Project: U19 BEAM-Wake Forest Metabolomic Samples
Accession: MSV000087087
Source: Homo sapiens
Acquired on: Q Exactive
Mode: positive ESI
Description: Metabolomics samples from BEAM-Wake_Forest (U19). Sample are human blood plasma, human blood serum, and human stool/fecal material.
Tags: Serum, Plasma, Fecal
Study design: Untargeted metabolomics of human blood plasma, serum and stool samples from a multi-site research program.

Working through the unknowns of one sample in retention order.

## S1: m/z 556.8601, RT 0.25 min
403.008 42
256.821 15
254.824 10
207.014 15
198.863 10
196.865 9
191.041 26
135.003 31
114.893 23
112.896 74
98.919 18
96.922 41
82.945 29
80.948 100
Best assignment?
Likely inorganic or metal-containing ion. (p = 0.80)

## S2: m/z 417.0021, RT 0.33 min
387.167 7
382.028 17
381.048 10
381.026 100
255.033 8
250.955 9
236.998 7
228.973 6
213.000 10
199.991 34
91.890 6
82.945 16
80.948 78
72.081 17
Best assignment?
Precursor loses HCl to 381.026. Fragments with one fitting formula: 72.081 C4H10N+.

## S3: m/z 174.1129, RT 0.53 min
174.113 50 C8H16NO3+ precursor
166.026 26
158.092 18
156.102 100 C8H14NO2+ loss of H2O
139.039 32
130.098 19
130.050 24 C5H8NO3+ loss of C3H8
130.034 17
128.107 45 C7H14NO+ loss of CH2O2
116.071 53 C5H10NO2+ loss of C3H6O
102.055 36 C4H8NO2+ loss of C4H8O
71.049 15 C4H7O+
70.065 77 C4H8N+
60.056 57
What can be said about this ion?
C8H16NO3+; most likely C8H15NO3 as [M+H]+. No structure assigned. (p = 0.78)

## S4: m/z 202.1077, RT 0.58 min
169.086 5
145.050 10 C6H9O4+ loss of C3H7N
131.053 4
130.050 100 C5H8NO3+ loss of C4H8O
116.071 4
109.065 10 C7H9O+ loss of C2H7NO3
102.055 13 C4H8NO2+
100.076 18 C5H10NO+
85.029 75 C4H5O2+
72.081 9 C4H10N+
72.045 5 C3H6NO+
60.081 13 C3H10N+
60.045 22 C2H6NO+
56.050 5 C3H6N+
Which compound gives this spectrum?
Tentative composition C9H16NO4+. (p = 0.89)

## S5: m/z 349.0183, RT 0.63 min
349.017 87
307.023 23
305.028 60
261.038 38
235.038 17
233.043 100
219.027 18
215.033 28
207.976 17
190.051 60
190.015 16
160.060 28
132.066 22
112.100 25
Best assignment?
Precursor loses CO2 to 305.028. Fragments with one fitting formula: 132.066 C5H10NO3+.

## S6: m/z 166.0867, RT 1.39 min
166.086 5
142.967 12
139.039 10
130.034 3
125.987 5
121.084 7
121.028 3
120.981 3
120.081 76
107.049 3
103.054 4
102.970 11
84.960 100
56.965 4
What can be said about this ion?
Likely Phenylalanine, NC(Cc1ccccc1)C(=O)O (C9H11NO2, [M+H]+). Some main peaks are unassigned, so the spectrum may be mixed.

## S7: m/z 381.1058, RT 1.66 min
346.010 4
339.091 4
331.922 4
311.125 4
307.951 4
302.018 15
295.102 8
220.929 4
203.051 12
202.048 100 C9H9NNaO3+
140.022 4
118.065 7 C8H8N+
112.100 15
102.055 5 C4H8NO2+
What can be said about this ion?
Tentative composition C18H18N2NaO6+. A better scan would help confirm this. (p = 0.89)

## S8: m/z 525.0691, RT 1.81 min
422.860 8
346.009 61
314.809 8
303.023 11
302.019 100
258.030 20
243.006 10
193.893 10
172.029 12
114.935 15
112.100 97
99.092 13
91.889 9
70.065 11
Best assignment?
Fragments with one fitting formula: 99.092 C5H11N2+, 70.065 C4H8N+.

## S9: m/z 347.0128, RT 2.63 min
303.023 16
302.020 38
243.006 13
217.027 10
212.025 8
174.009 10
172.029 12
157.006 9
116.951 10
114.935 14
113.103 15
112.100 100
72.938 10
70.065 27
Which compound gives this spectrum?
Likely iron adduct ion: FeC7H17NO11+. (p = 0.68)

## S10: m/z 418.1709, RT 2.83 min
360.838 5
266.034 6
225.112 5 C12H17O4+
208.105 12
207.102 100 C12H15O3+
163.075 18 C10H11O2+
160.144 6
152.858 5
120.016 5
90.945 5
88.926 4
77.007 4
61.007 4
55.933 4
What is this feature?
Tentative composition C18H28NO10+. (p = 0.81)

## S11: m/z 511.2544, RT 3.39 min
335.221 8 C20H31O4+
317.211 27 C20H29O3+
300.204 21
299.201 100 C20H27O2+
272.210 9
271.205 37 C19H27O+
254.199 11
253.195 51 C19H25+
232.985 25
219.138 14 C14H19O2+
197.133 8 C15H17+
141.019 32 C6H5O4+
109.101 8 C8H13+
91.888 11
Best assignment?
C26H39O10+; most likely C26H38O10 as [M+H]+. No structure assigned. (p = 0.87)

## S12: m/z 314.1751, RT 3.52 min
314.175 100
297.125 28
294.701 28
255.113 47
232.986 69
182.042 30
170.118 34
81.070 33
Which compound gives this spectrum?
Tentative composition C19H24NO3+. A better scan would help confirm this. Some main peaks are unassigned, so the spectrum may be mixed.

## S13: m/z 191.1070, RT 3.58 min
191.107 16 C12H15O2+ precursor
173.096 13 C12H13O+ loss of H2O
163.112 24 C11H15O+ loss of CO
147.117 29 C11H15+ loss of CO2
146.105 10
145.101 100 C11H13+ loss of CH2O2
128.020 17
121.101 6 C9H13+ loss of C3H2O2
119.086 13 C9H11+ loss of C3H4O2
107.086 5 C8H11+ loss of C4H4O2
105.070 29 C8H9+ loss of C4H6O2
93.070 5 C7H9+ loss of C5H6O2
59.050 27 C3H7O+
57.070 6 C4H9+
Annotation?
C12H15O2+; most likely C12H14O2 as [M+H]+. No structure assigned. (p = 0.76)

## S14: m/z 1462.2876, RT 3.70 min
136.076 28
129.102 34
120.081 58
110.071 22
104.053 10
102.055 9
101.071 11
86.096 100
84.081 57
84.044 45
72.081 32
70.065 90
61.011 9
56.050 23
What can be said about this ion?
Fragments with one fitting formula: 136.076 C8H10NO+, 129.102 C6H13N2O+, 120.081 C8H10N+, 110.071 C5H8N3+, 102.055 C4H8NO2+, 101.071 C4H9N2O+, 86.096 C5H12N+, 84.081 C5H10N+, 84.044 C4H6NO+, 72.081 C4H10N+, 70.065 C4H8N+, 56.050 C3H6N+. Commonly read as 136.076 (tyrosine immonium), 120.081 (phenylalanine immonium), 110.071 (histidine immonium), though other structures fit.

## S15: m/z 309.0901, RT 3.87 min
309.090 100 C17H14ClN4+ precursor
291.122 1
283.068 1
282.075 2
281.071 9 C16H12ClN3+•
275.124 1
274.121 6 C17H14N4+•
251.037 1 C15H8ClN2+ loss of C2H6N2
243.033 1
241.052 2 C14H10ClN2+ loss of C3H4N2
206.048 1 C10H9ClN3+
184.889 1
165.022 1 C8H6ClN2+
90.977 5
What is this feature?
Tentatively alprazolam, Cc1nnc2n1-c1ccc(Cl)cc1C(c1ccccc1)=NC2 (C17H13ClN4, [M+H]+). Likely class: Benzodiazepines. A better scan would help confirm this. (p = 0.60).
Ranked candidates for C17H13ClN4 [M+H]+: alprazolam, Cc1nnc2n1-c1ccc(Cl)cc1C(c1ccccc1)=NC2 (60%); something else (40%)

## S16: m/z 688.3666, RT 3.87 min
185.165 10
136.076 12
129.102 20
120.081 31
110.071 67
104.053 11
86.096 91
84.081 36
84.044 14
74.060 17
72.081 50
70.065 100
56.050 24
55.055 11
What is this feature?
Fragments with one fitting formula: 136.076 C8H10NO+, 129.102 C6H13N2O+, 120.081 C8H10N+, 110.071 C5H8N3+, 86.096 C5H12N+, 84.081 C5H10N+, 84.044 C4H6NO+, 74.060 C3H8NO+, 72.081 C4H10N+, 70.065 C4H8N+, 56.050 C3H6N+, 55.055 C4H7+. Commonly read as 120.081 (phenylalanine immonium), 110.071 (histidine immonium), 86.096 (leucine or isoleucine immonium), though other structures fit.

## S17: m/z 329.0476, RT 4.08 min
311.037 19 C17H11O4S+ loss of H2O
295.227 9
277.216 9
270.030 21
269.027 100 C15H9O3S+ loss of C2H4O2
251.015 10
244.014 6
241.032 5 C14H9O2S+ loss of C3H4O3
227.034 17 C13H7O4+
201.055 6 C12H9O3+
171.993 5
121.101 5
110.990 43 C5H3OS+
98.984 5
What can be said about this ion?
Tentative composition C17H13O5S+. (p = 0.53).
Ranked candidates for C17H12O5S [M+H]+: O=C(O)CC(C1=C(O)C(=O)c2ccccc2C1=O)c1ccsc1 (in silico) (13%); something else (87%)

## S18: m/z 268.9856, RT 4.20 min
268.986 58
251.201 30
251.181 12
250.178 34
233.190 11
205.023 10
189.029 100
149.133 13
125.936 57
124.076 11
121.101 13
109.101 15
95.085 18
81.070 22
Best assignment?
Precursor loses SO3 to 189.029.

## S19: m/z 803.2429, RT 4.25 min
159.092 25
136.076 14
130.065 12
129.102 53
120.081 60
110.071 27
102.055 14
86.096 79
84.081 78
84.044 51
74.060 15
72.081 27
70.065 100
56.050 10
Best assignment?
Fragments with one fitting formula: 159.092 C10H11N2+, 136.076 C8H10NO+, 130.065 C9H8N+, 129.102 C6H13N2O+, 120.081 C8H10N+, 110.071 C5H8N3+, 102.055 C4H8NO2+, 86.096 C5H12N+, 84.081 C5H10N+, 84.044 C4H6NO+, 74.060 C3H8NO+, 72.081 C4H10N+, 70.065 C4H8N+, 56.050 C3H6N+. Commonly read as 159.092 (tryptophan immonium), 120.081 (phenylalanine immonium), 110.071 (histidine immonium), though other structures fit.

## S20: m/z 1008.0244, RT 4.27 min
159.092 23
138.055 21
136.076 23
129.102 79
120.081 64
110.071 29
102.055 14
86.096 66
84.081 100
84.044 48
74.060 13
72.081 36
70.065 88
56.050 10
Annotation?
Fragments with one fitting formula: 159.092 C10H11N2+, 138.055 C7H8NO2+, 136.076 C8H10NO+, 129.102 C6H13N2O+, 120.081 C8H10N+, 110.071 C5H8N3+, 102.055 C4H8NO2+, 86.096 C5H12N+, 84.081 C5H10N+, 84.044 C4H6NO+, 74.060 C3H8NO+, 72.081 C4H10N+, 70.065 C4H8N+, 56.050 C3H6N+. Commonly read as 159.092 (tryptophan immonium), 136.076 (tyrosine immonium), 120.081 (phenylalanine immonium), though other structures fit.

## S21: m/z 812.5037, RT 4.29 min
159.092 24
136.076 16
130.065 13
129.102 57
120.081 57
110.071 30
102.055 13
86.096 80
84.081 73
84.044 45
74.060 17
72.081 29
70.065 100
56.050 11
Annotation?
Fragments with one fitting formula: 159.092 C10H11N2+, 136.076 C8H10NO+, 130.065 C9H8N+, 129.102 C6H13N2O+, 120.081 C8H10N+, 110.071 C5H8N3+, 102.055 C4H8NO2+, 86.096 C5H12N+, 84.081 C5H10N+, 84.044 C4H6NO+, 74.060 C3H8NO+, 72.081 C4H10N+, 70.065 C4H8N+, 56.050 C3H6N+. Commonly read as 159.092 (tryptophan immonium), 136.076 (tyrosine immonium), 120.081 (phenylalanine immonium), though other structures fit.

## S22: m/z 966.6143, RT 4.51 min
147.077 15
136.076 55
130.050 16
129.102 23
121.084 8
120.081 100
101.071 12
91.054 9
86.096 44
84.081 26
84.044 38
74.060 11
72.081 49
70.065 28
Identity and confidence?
Fragments with one fitting formula: 147.077 C5H11N2O3+, 136.076 C8H10NO+, 130.050 C5H8NO3+, 129.102 C6H13N2O+, 120.081 C8H10N+, 101.071 C4H9N2O+, 91.054 C7H7+, 86.096 C5H12N+, 84.081 C5H10N+, 84.044 C4H6NO+, 74.060 C3H8NO+, 72.081 C4H10N+, 70.065 C4H8N+. Commonly read as 136.076 (tyrosine immonium), 120.081 (phenylalanine immonium), 86.096 (leucine or isoleucine immonium), though other structures fit.

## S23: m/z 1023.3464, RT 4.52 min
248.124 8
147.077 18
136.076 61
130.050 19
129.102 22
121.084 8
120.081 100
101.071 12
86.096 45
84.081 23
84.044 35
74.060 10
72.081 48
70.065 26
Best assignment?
Fragments with one fitting formula: 147.077 C5H11N2O3+, 136.076 C8H10NO+, 130.050 C5H8NO3+, 129.102 C6H13N2O+, 120.081 C8H10N+, 101.071 C4H9N2O+, 86.096 C5H12N+, 84.081 C5H10N+, 84.044 C4H6NO+, 74.060 C3H8NO+, 72.081 C4H10N+, 70.065 C4H8N+. Commonly read as 136.076 (tyrosine immonium), 120.081 (phenylalanine immonium), 86.096 (leucine or isoleucine immonium), though other structures fit.

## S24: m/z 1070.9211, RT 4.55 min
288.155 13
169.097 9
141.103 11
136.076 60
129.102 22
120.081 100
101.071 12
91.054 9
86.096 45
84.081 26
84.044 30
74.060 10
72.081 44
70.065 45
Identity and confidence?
Fragments with one fitting formula: 169.097 C8H13N2O2+, 141.103 C7H13N2O+, 136.076 C8H10NO+, 129.102 C6H13N2O+, 120.081 C8H10N+, 101.071 C4H9N2O+, 91.054 C7H7+, 86.096 C5H12N+, 84.081 C5H10N+, 84.044 C4H6NO+, 74.060 C3H8NO+, 72.081 C4H10N+, 70.065 C4H8N+. Commonly read as 136.076 (tyrosine immonium), 120.081 (phenylalanine immonium), 86.096 (leucine or isoleucine immonium), though other structures fit.

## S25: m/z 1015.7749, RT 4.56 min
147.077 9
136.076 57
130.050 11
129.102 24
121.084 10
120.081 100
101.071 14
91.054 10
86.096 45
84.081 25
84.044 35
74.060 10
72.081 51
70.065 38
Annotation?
Fragments with one fitting formula: 147.077 C5H11N2O3+, 136.076 C8H10NO+, 130.050 C5H8NO3+, 129.102 C6H13N2O+, 120.081 C8H10N+, 101.071 C4H9N2O+, 91.054 C7H7+, 86.096 C5H12N+, 84.081 C5H10N+, 84.044 C4H6NO+, 74.060 C3H8NO+, 72.081 C4H10N+, 70.065 C4H8N+. Commonly read as 136.076 (tyrosine immonium), 120.081 (phenylalanine immonium), 86.096 (leucine or isoleucine immonium), though other structures fit.

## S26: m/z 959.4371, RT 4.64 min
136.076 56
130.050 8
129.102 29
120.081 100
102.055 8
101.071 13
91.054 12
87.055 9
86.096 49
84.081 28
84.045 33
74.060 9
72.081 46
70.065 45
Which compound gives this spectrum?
Fragments with one fitting formula: 136.076 C8H10NO+, 130.050 C5H8NO3+, 129.102 C6H13N2O+, 120.081 C8H10N+, 102.055 C4H8NO2+, 101.071 C4H9N2O+, 91.054 C7H7+, 87.055 C3H7N2O+, 86.096 C5H12N+, 84.081 C5H10N+, 84.045 C4H6NO+, 74.060 C3H8NO+, 72.081 C4H10N+, 70.065 C4H8N+. Commonly read as 136.076 (tyrosine immonium), 120.081 (phenylalanine immonium), 86.096 (leucine or isoleucine immonium), though other structures fit.

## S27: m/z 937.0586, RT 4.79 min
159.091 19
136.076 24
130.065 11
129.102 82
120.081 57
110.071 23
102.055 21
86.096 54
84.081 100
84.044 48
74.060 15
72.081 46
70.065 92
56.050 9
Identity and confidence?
Fragments with one fitting formula: 159.091 C10H11N2+, 136.076 C8H10NO+, 130.065 C9H8N+, 129.102 C6H13N2O+, 120.081 C8H10N+, 110.071 C5H8N3+, 102.055 C4H8NO2+, 86.096 C5H12N+, 84.081 C5H10N+, 84.044 C4H6NO+, 74.060 C3H8NO+, 72.081 C4H10N+, 70.065 C4H8N+, 56.050 C3H6N+. Commonly read as 159.091 (tryptophan immonium), 136.076 (tyrosine immonium), 120.081 (phenylalanine immonium), though other structures fit.

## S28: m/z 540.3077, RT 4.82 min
482.237 3
481.232 9 C23H39NaO7P+ loss of C3H9N
200.953 2
184.074 52
146.982 10 C2H5NaO4P+
125.000 4
105.110 2
104.107 100 C5H14NO+
95.085 2
93.070 2
86.096 20 C5H12N+
71.073 2
64.978 2
60.081 4
Which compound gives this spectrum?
C26H48NNaO7P+; most likely C26H48NO7P as [M+Na]+. No structure assigned. Likely class: Glycerophospholipids. (p = 0.97)

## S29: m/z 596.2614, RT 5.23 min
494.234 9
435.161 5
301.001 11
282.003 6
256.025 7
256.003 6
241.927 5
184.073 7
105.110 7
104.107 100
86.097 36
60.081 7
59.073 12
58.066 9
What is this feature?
Fragments with one fitting formula: 104.107 C5H14NO+, 86.097 C5H12N+, 60.081 C3H10N+, 58.066 C3H8N+. Commonly read as 104.107 (choline), though other structures fit.
